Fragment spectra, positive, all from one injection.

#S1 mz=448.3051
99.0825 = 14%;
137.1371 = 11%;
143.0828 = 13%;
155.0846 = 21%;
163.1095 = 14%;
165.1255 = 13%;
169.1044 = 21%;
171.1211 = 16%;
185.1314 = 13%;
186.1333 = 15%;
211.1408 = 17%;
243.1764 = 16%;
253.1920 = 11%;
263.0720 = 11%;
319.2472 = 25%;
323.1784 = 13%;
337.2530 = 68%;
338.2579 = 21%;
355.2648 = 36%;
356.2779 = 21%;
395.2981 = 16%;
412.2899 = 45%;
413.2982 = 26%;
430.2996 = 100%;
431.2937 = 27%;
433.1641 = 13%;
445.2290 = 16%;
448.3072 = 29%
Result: The ion is C26H42NO5+. Elutes at 4.4 min.

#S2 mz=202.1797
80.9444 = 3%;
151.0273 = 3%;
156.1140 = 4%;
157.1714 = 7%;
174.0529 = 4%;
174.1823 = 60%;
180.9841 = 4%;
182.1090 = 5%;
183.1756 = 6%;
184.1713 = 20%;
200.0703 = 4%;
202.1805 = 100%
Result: The ion is C11H24NO2+. Elutes at 4.3 min.

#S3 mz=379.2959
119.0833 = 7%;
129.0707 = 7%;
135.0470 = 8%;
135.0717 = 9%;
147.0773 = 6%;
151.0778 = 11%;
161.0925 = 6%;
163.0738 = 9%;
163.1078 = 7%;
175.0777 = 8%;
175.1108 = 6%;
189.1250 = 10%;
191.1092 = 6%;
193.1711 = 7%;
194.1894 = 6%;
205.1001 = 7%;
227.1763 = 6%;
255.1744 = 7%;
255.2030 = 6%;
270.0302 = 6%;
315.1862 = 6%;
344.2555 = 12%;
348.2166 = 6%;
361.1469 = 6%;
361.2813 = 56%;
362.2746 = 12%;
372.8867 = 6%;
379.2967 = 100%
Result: Best ion formula, uncertain: C22H39N2O3+. Elutes at 4.4 min.

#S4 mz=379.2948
109.0990 = 18%;
121.0991 = 8%;
143.0837 = 9%;
145.1053 = 13%;
149.0903 = 9%;
154.1293 = 10%;
157.1001 = 13% C12H13+;
161.0943 = 10%;
166.0851 = 11% C9H12NO2+;
171.0803 = 12% C12H11O+;
175.0763 = 12%;
175.1116 = 12% C12H15O+;
176.1046 = 11%;
193.0697 = 10%;
194.1161 = 9% C11H16NO2+;
221.1372 = 10%;
221.1618 = 9%;
227.1712 = 17%;
229.2048 = 9%;
249.9105 = 9%;
290.2165 = 11%;
327.1599 = 10%;
344.2572 = 18% C22H34NO2+ loss of H2O + NH3;
344.2827 = 9%;
361.2842 = 100% C22H37N2O2+ loss of H2O;
362.1514 = 8%;
362.2934 = 20% C22H38N2O2+•;
379.2946 = 94% C22H39N2O3+ precursor
Result: Best ion formula, uncertain: C22H39N2O3+. Elutes at 4.4 min.

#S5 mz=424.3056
147.1172 = 9% C11H15+;
157.1002 = 10% C12H13+;
171.1169 = 6% C13H15+;
185.1311 = 7% C14H17+;
199.1474 = 10% C15H19+;
225.1664 = 8%;
227.1402 = 10%;
241.1546 = 7%;
245.1533 = 21%;
253.1576 = 7%;
271.1680 = 14%;
297.1798 = 9%;
317.2249 = 11%;
335.2375 = 29% C24H31O+ loss of H11NO4;
336.2365 = 13%;
351.2326 = 16%;
352.2335 = 8%;
353.2477 = 100% C24H33O2+ loss of H9NO3;
354.2498 = 26%;
369.2437 = 34%;
370.2433 = 12%;
371.2593 = 34% C24H35O3+ loss of 2 H2O + NH3;
372.2603 = 10%;
387.2477 = 11%;
389.2684 = 55% C24H37O4+ loss of H2O + NH3;
390.2766 = 7%;
422.2884 = 34%;
424.3026 = 12% C24H42NO5+ precursor
Result: Tentatively 7-Ketodeoxycholic acid, CC(CCC(=O)O)C1CCC2C3C(=O)CC4CC(O)CCC4(C)C3CC(O)C12C (C24H38O5, [M+NH4]+). Elutes at 4.3 min.
Possible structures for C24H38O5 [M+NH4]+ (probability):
- 63% 7-Ketodeoxycholic acid, CC(CCC(=O)O)C1CCC2C3C(=O)CC4CC(O)CCC4(C)C3CC(O)C12C
- 37% something else

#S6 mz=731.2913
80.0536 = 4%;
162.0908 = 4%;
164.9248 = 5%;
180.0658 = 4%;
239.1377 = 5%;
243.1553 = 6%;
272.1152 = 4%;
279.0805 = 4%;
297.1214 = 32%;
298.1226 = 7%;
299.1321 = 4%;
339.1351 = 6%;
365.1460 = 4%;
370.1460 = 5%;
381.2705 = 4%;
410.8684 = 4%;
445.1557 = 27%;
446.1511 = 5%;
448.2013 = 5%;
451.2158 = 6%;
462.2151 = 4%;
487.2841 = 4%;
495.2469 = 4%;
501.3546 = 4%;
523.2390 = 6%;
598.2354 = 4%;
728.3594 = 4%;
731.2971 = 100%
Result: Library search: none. No confident formula. Elutes at 4.4 min.

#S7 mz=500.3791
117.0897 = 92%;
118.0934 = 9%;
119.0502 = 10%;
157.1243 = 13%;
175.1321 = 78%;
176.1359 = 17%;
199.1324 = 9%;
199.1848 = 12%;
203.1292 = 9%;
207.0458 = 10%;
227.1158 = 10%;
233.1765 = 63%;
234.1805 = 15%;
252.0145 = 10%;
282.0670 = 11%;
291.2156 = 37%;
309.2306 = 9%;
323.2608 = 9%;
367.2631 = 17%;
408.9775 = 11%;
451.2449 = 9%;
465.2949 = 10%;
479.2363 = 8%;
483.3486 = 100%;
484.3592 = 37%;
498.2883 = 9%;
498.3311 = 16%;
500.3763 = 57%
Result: Best ion formula, uncertain: C24H54NO9+. A better scan would help confirm this. Elutes at 4.4 min.

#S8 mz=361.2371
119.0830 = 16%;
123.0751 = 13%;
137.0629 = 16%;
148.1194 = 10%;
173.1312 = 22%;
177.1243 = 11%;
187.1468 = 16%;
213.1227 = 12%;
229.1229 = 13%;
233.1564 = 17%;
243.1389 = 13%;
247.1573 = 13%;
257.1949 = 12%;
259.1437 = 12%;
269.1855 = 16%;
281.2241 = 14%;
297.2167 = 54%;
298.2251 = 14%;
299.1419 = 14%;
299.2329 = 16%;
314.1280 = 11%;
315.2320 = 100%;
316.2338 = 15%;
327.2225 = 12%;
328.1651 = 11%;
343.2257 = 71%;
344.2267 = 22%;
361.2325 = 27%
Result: The ion is C22H33O4+. Much of the strong signal is not assigned to this ion. Elutes at 4.5 min.

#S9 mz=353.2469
143.0836 = 14%;
145.1010 = 12% C11H13+;
155.0838 = 9%;
157.1008 = 8% C12H13+;
169.1004 = 6% C13H13+;
183.1164 = 13% C14H15+;
185.1352 = 8%;
196.1250 = 11% C15H16+•;
209.1308 = 19% C16H17+;
223.1469 = 5% C17H19+;
225.1648 = 13%;
227.1412 = 10% C16H19O+;
235.1473 = 13% C18H19+;
243.1738 = 6% C17H23O+;
245.1555 = 23%;
249.1647 = 6% C19H21+;
253.1567 = 13% C18H21O+;
271.1666 = 34%;
272.1676 = 5%;
283.1654 = 9%;
285.1798 = 7%;
297.1854 = 17% C20H25O2+ loss of C4H8;
311.2014 = 9% C21H27O2+ loss of C3H6;
317.2261 = 13% C24H29+ loss of 2 H2O;
318.2372 = 5%;
335.2351 = 22% C24H31O+ loss of H2O;
336.2384 = 11%;
353.2458 = 100% C24H33O2+ precursor
Result: The ion is C24H33O2+. Likely class: Steroids and steroid derivatives. May be an in-source fragment. Elutes at 4.3 min.

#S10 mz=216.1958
81.0680 = 8%;
98.0653 = 7%;
99.0794 = 8% C6H11O+;
124.9750 = 7%;
127.1086 = 7%;
128.8893 = 4%;
136.9322 = 4%;
155.0812 = 6%;
155.9755 = 5%;
156.1740 = 21% C10H22N+ loss of C2H4O2;
169.0354 = 6%;
170.1537 = 7% C10H20NO+ loss of C2H6O;
174.1498 = 10%;
174.1838 = 85% C10H24NO+ loss of C2H2O;
187.0547 = 6%;
189.1670 = 4%;
191.9673 = 6%;
198.1848 = 4% C12H24NO+ loss of H2O;
216.1950 = 100% C12H26NO2+ precursor
Result: Best ion formula, uncertain: C12H26NO2+. Elutes at 4.5 min.
Possible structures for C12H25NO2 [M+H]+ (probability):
- 13% 4-(hexylamino)butyl acetate, CCCCCCNCCCCOC(C)=O
- 9% 8-(dimethylamino)octyl acetate, CC(=O)OCCCCCCCCN(C)C
- 3% CC(=O)NCCCCCCCCCCO (in silico)
- 75% something else

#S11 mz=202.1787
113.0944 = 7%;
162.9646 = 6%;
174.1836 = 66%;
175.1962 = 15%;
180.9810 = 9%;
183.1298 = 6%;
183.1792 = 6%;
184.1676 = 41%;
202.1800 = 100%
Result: Best ion formula, uncertain: C11H24NO2+. A better scan would help confirm this. Elutes at 4.4 min.

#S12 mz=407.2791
147.1167 = 11% C11H15+;
157.0969 = 8%;
159.1113 = 11%;
169.0956 = 8%;
197.1321 = 21% C15H17+;
199.1450 = 12%;
213.1622 = 11% C16H21+;
229.1506 = 7%;
237.1670 = 12%;
243.1379 = 38%;
245.1501 = 12%;
307.2406 = 30% C23H31+;
325.2559 = 10%;
335.2339 = 16%;
336.2358 = 9%;
351.2346 = 18%;
352.2342 = 10%;
353.2474 = 100% C24H33O2+ loss of 3 H2O;
354.2527 = 13%;
369.2451 = 57%;
370.2397 = 21%;
371.2588 = 66% C24H35O3+ loss of 2 H2O;
372.2595 = 9%;
387.2535 = 33%;
389.2673 = 74% C24H37O4+ loss of H2O;
390.2759 = 16% C24H38O4+•;
405.2609 = 11%;
407.2783 = 34% C24H39O5+ precursor
Result: Tentatively 3-alpha-7-beta-12-keto, CC(CCC(=O)O)C1CCC2C3C(O)CC4CC(O)CCC4(C)C3CC(=O)C12C (C24H38O5, [M+H]+). Elutes at 4.4 min.
Possible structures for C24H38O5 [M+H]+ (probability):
- 55% 3-alpha-7-beta-12-keto, CC(CCC(=O)O)C1CCC2C3C(O)CC4CC(O)CCC4(C)C3CC(=O)C12C
- 5% 3alpha,12beta-Dihydroxy-11-oxo-5beta-cholan-24-oic Acid, CC(CCC(=O)O)C1CCC2C3CCC4CC(O)CCC4(C)C3C(=O)C(O)C12C
- 4% CC(CCC(=O)O)C1CC(=O)C2C3CCC4CC(O)CCC4(C)C3CC(O)C12C
- 36% something else

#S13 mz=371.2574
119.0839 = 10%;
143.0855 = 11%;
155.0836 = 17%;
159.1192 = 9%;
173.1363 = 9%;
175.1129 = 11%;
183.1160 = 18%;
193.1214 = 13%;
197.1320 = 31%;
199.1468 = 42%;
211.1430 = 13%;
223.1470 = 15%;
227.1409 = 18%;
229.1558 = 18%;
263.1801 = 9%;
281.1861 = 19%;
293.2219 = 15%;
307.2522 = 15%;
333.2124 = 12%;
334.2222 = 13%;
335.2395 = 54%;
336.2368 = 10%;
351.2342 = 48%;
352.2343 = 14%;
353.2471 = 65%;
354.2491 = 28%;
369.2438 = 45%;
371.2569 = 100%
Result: The ion is C24H35O3+. A better scan would help confirm this. Elutes at 4.3 min.

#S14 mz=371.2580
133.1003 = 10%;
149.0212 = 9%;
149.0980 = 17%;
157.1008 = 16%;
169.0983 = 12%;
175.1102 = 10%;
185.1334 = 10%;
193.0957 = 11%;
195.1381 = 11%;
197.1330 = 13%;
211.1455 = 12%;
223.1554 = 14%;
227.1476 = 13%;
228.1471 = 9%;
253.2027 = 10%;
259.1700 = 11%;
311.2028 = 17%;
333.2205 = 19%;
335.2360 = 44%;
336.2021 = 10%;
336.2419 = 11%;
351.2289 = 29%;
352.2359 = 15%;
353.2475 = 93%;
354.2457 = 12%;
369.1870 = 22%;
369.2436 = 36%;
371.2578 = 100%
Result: The ion is C24H35O3+. May be an in-source fragment. Elutes at 4.3 min.

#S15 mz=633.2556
89.0576 = 3%;
199.1501 = 3%;
212.1295 = 3%;
225.0999 = 6% C11H15NO4+•;
226.1160 = 3%;
227.1136 = 7% C9H15N4O3+;
229.0968 = 3% C13H13N2O2+;
255.1129 = 9% C15H15N2O2+;
268.1216 = 3%;
270.1088 = 3% C11H16N3O5+;
271.1437 = 8% C16H19N2O2+;
272.1158 = 3%;
273.1220 = 4% C15H17N2O3+;
283.1042 = 9% C11H15N4O5+;
284.1171 = 4% C19H14N3+;
287.1398 = 3% C16H19N2O3+;
299.1365 = 42% C14H21NO6+•;
300.1449 = 7% C14H22NO6+;
301.1139 = 4% C11H17N4O6+;
301.1456 = 4%;
315.1338 = 3% C17H19N2O4+;
327.1313 = 6%;
427.1523 = 5% C27H23O5+;
428.1547 = 3%;
429.1586 = 3% C17H25N4O9+;
497.2164 = 3%;
631.2460 = 5%;
633.2557 = 100% C33H37N4O9+ precursor
Result: Best ion formula, uncertain: C33H37N4O9+. The call may need more than this one scan. Elutes at 4.5 min.

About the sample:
Sample origin: Homo sapiens
Acquired on: maXis impact HD
Preparation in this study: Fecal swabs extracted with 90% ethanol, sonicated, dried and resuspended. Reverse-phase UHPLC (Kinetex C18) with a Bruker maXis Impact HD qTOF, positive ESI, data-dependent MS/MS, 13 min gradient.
Extract: 90% ethanol-water
Material: stool (fecal swab)
Method: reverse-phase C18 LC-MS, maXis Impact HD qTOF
Data set: American Gut Phase 1 - Metabolomics
